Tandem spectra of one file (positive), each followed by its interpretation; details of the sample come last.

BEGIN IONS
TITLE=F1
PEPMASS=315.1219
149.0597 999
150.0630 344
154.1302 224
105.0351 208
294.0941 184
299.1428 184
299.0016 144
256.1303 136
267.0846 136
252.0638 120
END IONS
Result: Best ion formula, uncertain: C18H19O5+. A better scan would help confirm this. Some main peaks are unassigned, so the spectrum may be mixed. tR 0.9 min.

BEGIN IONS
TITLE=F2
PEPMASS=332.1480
149.0594 999 C9H9O2+
150.0675 269
149.0883 225
215.0908 150 C10H15O5+
274.8199 150
185.1180 144 C10H17O3+
245.0461 131 C13H9O5+ (loss of C5H13N)
148.8283 125
300.8666 125
316.1266 119
315.1253 94 C18H19O5+ (loss of NH3)
END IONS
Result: Best ion formula, uncertain: C18H22NO5+. tR 0.9 min.

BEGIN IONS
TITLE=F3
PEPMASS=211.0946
149.0599 999 C9H9O2+ (loss of C2H6O2)
105.0334 362 C7H5O+
211.0972 288 C11H15O4+ precursor
108.0447 196
193.0852 196 C11H13O3+ (loss of H2O)
150.0638 190
143.9978 184
105.0681 178 C8H9+
193.1142 141
111.0441 135 C6H7O2+
169.1149 135
192.9828 104
END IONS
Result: Tentatively 2-(2-Hydroxyethoxy)ethyl benzoate, O=C(OCCOCCO)c1ccccc1 (C11H14O4, [M+H]+). Likely class: Benzene and substituted derivatives. A better scan would help confirm this. tR 1.3 min.
Ranked candidates for C11H14O4 [M+H]+: 2-(2-Hydroxyethoxy)ethyl benzoate, O=C(OCCOCCO)c1ccccc1 0.61 | other 0.39

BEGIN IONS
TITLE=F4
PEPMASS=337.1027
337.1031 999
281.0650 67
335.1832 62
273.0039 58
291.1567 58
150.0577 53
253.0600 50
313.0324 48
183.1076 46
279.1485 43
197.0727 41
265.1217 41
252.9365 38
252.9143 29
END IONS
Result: Best ion formula, uncertain: C18H18NaO5+. Another ion of the same compound would help confirm this. tR 1.3 min.

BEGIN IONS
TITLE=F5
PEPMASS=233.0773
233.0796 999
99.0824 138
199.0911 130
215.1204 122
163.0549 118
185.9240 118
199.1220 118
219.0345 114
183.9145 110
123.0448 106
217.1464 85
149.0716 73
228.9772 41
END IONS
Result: Best ion formula, uncertain: C11H14NaO4+. A better scan would help confirm this. tR 1.4 min.

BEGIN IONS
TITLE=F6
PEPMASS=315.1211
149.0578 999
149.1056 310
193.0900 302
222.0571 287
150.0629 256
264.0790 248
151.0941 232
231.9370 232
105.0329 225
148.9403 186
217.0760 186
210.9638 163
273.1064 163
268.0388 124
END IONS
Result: Best ion formula, uncertain: C18H19O5+. A better scan would help confirm this. Some main peaks are unassigned, so the spectrum may be mixed. tR 1.4 min.

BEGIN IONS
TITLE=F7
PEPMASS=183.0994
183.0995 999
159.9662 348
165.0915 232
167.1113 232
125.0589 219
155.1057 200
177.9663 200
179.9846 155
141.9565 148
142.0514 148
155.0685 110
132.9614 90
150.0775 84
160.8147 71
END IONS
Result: Best ion formula, uncertain: C8H16NaO3+. A better scan would help confirm this. tR 1.6 min.

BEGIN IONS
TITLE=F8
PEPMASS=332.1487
149.0605 999 C9H9O2+
149.0393 287
165.0576 287
127.1456 246
303.0721 246
235.1359 229
106.0335 221
105.0433 205
150.0680 197
149.9241 172
228.0324 172
263.1224 156
296.1950 156
150.8081 139
END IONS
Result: Best ion formula, uncertain: C18H22NO5+. tR 2.0 min.

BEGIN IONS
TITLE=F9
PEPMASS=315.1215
149.0596 999 C9H9O2+ (*CCOC(=O)c1ccccc1)
105.0345 206 C7H5O+ benzoyl
150.0625 174
313.0587 174
185.0594 163 C12H9O2+
216.0246 157
90.0507 152
297.1320 147
207.1349 136
199.0637 119
150.0365 114
149.0381 109
233.0856 109
279.2332 109
END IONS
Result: Likely Diethylene glycol dibenzoate, O=C(OCCOCCOC(=O)c1ccccc1)c1ccccc1 (C18H18O5, [M+H]+). tR 2.0 min.
Ranked candidates for C18H18O5 [M+H]+: Diethylene glycol dibenzoate, O=C(OCCOCCOC(=O)c1ccccc1)c1ccccc1 0.73 | other 0.27

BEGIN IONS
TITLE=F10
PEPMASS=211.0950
149.0609 999 C9H9O2+ (loss of C2H6O2)
149.1111 300
193.1627 281
121.0652 261 C8H9O+ (loss of C3H6O3)
105.0336 242 C7H5O+
121.0981 242
155.0716 215 C8H11O3+ (loss of C3H4O)
195.1134 209
211.0949 209 C11H15O4+ precursor
153.0915 202 C9H13O2+ (loss of C2H2O2)
193.0050 144
209.1607 144
150.0672 131
150.0977 111
END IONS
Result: Best ion formula, uncertain: C11H15O4+. A better scan would help confirm this. tR 2.0 min.
Ranked candidates for C11H14O4 [M+H]+: 2-(2-Hydroxyethoxy)ethyl benzoate, O=C(OCCOCCO)c1ccccc1 0.10 | other 0.90

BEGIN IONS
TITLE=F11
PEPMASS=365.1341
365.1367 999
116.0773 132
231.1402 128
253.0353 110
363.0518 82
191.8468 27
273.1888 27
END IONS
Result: Best ion formula, uncertain: C20H22NaO5+. Another ion of the same compound would help confirm this. tR 2.1 min.

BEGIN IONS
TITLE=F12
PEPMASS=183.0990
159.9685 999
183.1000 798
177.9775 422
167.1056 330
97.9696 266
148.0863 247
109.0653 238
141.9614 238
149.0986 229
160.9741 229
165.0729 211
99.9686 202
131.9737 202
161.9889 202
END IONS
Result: Best ion formula, uncertain: C6H11N6O+. A better scan would help confirm this. Some main peaks are unassigned, so the spectrum may be mixed. tR 2.2 min.

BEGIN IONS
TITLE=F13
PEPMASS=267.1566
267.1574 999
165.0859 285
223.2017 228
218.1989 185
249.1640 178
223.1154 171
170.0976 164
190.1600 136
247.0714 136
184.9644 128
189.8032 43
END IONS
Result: Best ion formula, uncertain: C15H23O4+. A better scan would help confirm this. Some main peaks are unassigned, so the spectrum may be mixed. tR 2.4 min.

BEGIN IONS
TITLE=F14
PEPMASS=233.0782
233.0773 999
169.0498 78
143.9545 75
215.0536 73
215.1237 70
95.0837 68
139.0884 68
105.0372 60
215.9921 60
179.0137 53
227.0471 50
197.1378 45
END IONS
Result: Best ion formula, uncertain: C11H14NaO4+. Another ion of the same compound would help confirm this. tR 2.5 min.

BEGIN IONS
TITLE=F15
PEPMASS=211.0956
149.0585 999 C9H9O2+ (*CCOC(=O)c1ccccc1)
211.0927 282
123.0424 275 C7H7O2+ (*OC(=O)c1ccccc1)
105.0307 224
135.1192 174
195.0984 159
168.9171 145
END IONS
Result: Likely 2-(2-Hydroxyethoxy)ethyl benzoate, O=C(OCCOCCO)c1ccccc1 (C11H14O4, [M+H]+). A better scan would help confirm this. tR 2.6 min.
Ranked candidates for C11H14O4 [M+H]+: 2-(2-Hydroxyethoxy)ethyl benzoate, O=C(OCCOCCO)c1ccccc1 0.70 | other 0.30

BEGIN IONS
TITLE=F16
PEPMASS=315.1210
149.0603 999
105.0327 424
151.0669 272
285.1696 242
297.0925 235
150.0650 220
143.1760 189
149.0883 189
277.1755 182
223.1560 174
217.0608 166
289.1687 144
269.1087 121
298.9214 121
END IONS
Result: Likely Diethylene glycol dibenzoate, O=C(OCCOCCOC(=O)c1ccccc1)c1ccccc1 (C18H18O5, [M+H]+). Some main peaks are unassigned, so the spectrum may be mixed. tR 2.6 min.

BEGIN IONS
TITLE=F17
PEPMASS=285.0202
285.0212 999 C10H10ClN4O2S+ precursor
156.0127 990 C6H6NO2S+
108.0457 231 C6H6NO+
92.0347 98
157.0116 98
92.0486 95 C6H6N+
202.1214 95
109.0511 92
111.0819 87
156.9921 87 C4H2ClN4O+
191.9707 87
127.0786 78
283.1507 75
259.0446 72
END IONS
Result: [M+H]+ of C10H9ClN4O2S; a weak lead is Sulfaclozine, Nc1ccc(S(=O)(=O)Nc2cncc(Cl)n2)cc1 or something close to it. tR 2.8 min.
Ranked candidates for C10H9ClN4O2S [M+H]+: Sulfachloropyridazine, Nc1ccc(S(=O)(=O)Nc2ccc(Cl)nn2)cc1 0.30 | Sulfaclozine, Nc1ccc(S(=O)(=O)Nc2cncc(Cl)n2)cc1 0.30 | sulfachlorpyrazine, Nc1ccc(S(=O)(=O)Nc2cnc(Cl)cn2)cc1 0.03 | other 0.37

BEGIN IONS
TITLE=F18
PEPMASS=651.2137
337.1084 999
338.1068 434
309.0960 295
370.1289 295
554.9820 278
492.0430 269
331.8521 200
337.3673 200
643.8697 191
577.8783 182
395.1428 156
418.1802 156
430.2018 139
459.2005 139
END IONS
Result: Formula candidates: C27H39O18+ 0.37. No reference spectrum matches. tR 3.0 min.

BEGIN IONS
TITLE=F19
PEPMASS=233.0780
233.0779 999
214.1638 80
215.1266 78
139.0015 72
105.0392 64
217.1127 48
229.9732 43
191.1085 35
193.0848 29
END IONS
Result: Best ion formula, uncertain: C11H14NaO4+. Another ion of the same compound would help confirm this. tR 3.1 min.

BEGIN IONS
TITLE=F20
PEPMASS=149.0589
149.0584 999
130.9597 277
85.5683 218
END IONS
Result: Best ion formula, uncertain: C9H9O2+. A better scan would help confirm this. tR 3.1 min.

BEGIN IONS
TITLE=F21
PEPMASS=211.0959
149.0593 999 C9H9O2+ (*CCOC(=O)c1ccccc1)
175.1420 218
133.0994 176 C10H13+ (loss of CH2O4)
192.1423 164
211.0976 164 C11H15O4+ precursor
193.0986 157
105.0642 145
135.1174 145
136.0635 127
194.1655 121
153.0912 115 C9H13O2+ (loss of C2H2O2)
193.1540 115
150.0656 103
99.1103 91
END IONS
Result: Likely 2-(2-Hydroxyethoxy)ethyl benzoate, O=C(OCCOCCO)c1ccccc1 (C11H14O4, [M+H]+). A better scan would help confirm this. tR 3.2 min.
Ranked candidates for C11H14O4 [M+H]+: 2-(2-Hydroxyethoxy)ethyl benzoate, O=C(OCCOCCO)c1ccccc1 0.71 | other 0.29

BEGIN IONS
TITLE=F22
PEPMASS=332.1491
149.0598 999 C9H9O2+
105.0331 486 C7H5O+
150.0607 299
148.9771 203
149.1010 187
295.2225 155
249.1510 150
315.1548 134
166.1134 128
157.0865 102 C8H13O3+
316.9710 96
149.0365 91
315.0911 91
287.0674 69
END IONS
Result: Best ion formula, uncertain: C18H22NO5+. tR 3.2 min.

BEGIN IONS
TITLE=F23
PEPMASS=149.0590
149.0587 999 C9H9O2+ precursor
91.0531 276 C7H7+ (loss of C2H2O2)
105.0341 252 C7H5O+ (loss of C2H4O)
134.0154 179
END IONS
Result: Ion C9H9O2+, likely [M+H]+ of C9H8O2; structure open. tR 3.2 min.
Ranked candidates for C9H8O2 [M+H]+: 2-cyclohepta-1,3,6-trien-1-yl-2-oxoacetaldehyde, O=CC(=O)C1=CC=CCC=C1 0.21 | Vinyl benzoate, C=COC(=O)c1ccccc1 0.05 | 2-cyclohepta-1,3,5-trien-1-yl-2-oxoacetaldehyde, O=CC(=O)C1=CC=CC=CC1 0.04 | other 0.70

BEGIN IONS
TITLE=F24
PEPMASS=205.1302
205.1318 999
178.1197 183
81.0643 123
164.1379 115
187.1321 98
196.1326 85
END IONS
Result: Best ion formula, uncertain: C10H18N2NaO+. A better scan would help confirm this. tR 3.2 min.

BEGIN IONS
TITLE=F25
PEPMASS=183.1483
183.1506 999 C10H19N2O+ precursor
156.1383 804 C9H18NO+ (loss of HCN)
100.0758 195 C5H10NO+ (loss of C5H9N)
157.1422 117
165.0909 82
100.0583 77
101.0789 64
129.0457 62
159.9672 62
160.0381 62
131.9715 60
166.9667 60
127.0379 57
104.0619 55
END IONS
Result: Ion C10H19N2O+, likely [M+H]+ of C10H18N2O; structure open. A better scan would help confirm this. tR 3.2 min.

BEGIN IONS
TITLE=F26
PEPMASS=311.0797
311.0814 999 C12H15N4O4S+ precursor
156.0762 174 C6H10N3O2+ (*Nc1cc(OC)nc(OC)n1)
156.0095 137
108.0443 113 C6H6NO+
245.1037 46 C12H13N4O2+ (loss of H2O2S)
156.0500 41
154.0613 35 C6H8N3O2+ (*Nc1cc(OC)nc(OC)n1)
92.0518 33 C3H10NS+
155.0714 31 C8H11O3+
157.0107 31
265.0939 29 C11H13N4O4+ (loss of CH2S)
218.0931 27 C11H12N3O2+ (loss of CH3NO2S)
157.0807 27
170.0588 26
END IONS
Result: Likely Sulfadimethoxine, COc1cc(NS(=O)(=O)c2ccc(N)cc2)nc(OC)n1 (C12H14N4O4S, [M+H]+). tR 3.4 min.
Ranked candidates for C12H14N4O4S [M+H]+: Sulfadimethoxine, COc1cc(NS(=O)(=O)c2ccc(N)cc2)nc(OC)n1 0.75 | sulphamoprine, COc1cc(OC)nc(NS(=O)(=O)c2ccc(N)cc2)n1 0.15 | Sulfadoxine, COc1ncnc(NS(=O)(=O)c2ccc(N)cc2)c1OC 0.05 | other 0.05

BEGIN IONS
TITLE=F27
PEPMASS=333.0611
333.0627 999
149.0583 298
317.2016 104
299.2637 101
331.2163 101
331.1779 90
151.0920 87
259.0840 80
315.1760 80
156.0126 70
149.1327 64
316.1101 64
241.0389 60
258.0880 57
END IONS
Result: The ion is C12H14N4NaO4S+. Another ion of the same compound would help confirm this. tR 3.4 min.

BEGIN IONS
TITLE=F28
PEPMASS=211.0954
149.0582 999 C9H9O2+ (loss of C2H6O2)
211.0964 379 C11H15O4+ precursor
150.0619 241
117.0408 142
193.1541 125
151.1459 121
195.1019 108
193.1208 90
149.1449 86
165.1267 86
128.1176 82
151.0749 82 C9H11O2+ (loss of C2H4O2)
167.0774 82
92.9519 77
END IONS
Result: Best ion formula, uncertain: C11H15O4+. tR 3.5 min.

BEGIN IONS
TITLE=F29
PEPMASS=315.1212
149.0587 999 C9H9O2+ (*CCOC(=O)c1ccccc1)
235.0903 197
199.0944 191 C10H15O4+
285.0432 180
151.0635 161
239.0919 150 C12H15O5+ (*C(=O)OCCOCCOC(=O)c1ccccc1)
150.0663 132
259.1514 126
303.0931 114
295.1713 102
105.0352 72 C7H5O+ benzoyl
149.8974 54
END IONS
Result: Likely Diethylene glycol dibenzoate, O=C(OCCOCCOC(=O)c1ccccc1)c1ccccc1 (C18H18O5, [M+H]+). A better scan would help confirm this. tR 3.7 min.
Ranked candidates for C18H18O5 [M+H]+: Diethylene glycol dibenzoate, O=C(OCCOCCOC(=O)c1ccccc1)c1ccccc1 0.75 | other 0.25

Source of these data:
Acquired on: maXis
Sample: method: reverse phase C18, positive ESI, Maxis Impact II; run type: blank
Study: Lululemon clothes study
